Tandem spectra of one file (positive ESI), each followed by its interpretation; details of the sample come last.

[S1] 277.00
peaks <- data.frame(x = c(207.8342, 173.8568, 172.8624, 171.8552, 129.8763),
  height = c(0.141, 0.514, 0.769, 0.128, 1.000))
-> Likely inorganic or metal-containing ion. Confidence 0.80. Retention time: 1165 s.

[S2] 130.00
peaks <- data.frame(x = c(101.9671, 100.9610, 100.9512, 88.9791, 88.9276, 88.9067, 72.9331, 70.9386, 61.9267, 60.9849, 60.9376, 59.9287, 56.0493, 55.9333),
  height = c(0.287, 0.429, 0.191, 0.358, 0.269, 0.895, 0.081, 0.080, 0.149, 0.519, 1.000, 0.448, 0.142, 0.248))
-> Likely inorganic or metal-containing ion. This scan alone may not settle the call. Confidence 0.78. Retention time: 1165 s.

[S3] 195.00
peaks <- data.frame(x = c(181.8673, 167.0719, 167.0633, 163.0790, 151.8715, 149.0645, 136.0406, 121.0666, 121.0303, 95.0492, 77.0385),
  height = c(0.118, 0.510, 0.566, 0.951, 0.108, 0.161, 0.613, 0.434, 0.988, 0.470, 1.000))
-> Likely inorganic or metal-containing ion. This scan alone may not settle the call. Confidence 0.78. Retention time: 1165 s.

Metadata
Organism: Mus musculus
MS platform: ABI Sciex 5600 TripleTOF
Genotype: Ahr heterozygous (Ahr+/-)
Treatment: none (chow diet)
Material: serum
Run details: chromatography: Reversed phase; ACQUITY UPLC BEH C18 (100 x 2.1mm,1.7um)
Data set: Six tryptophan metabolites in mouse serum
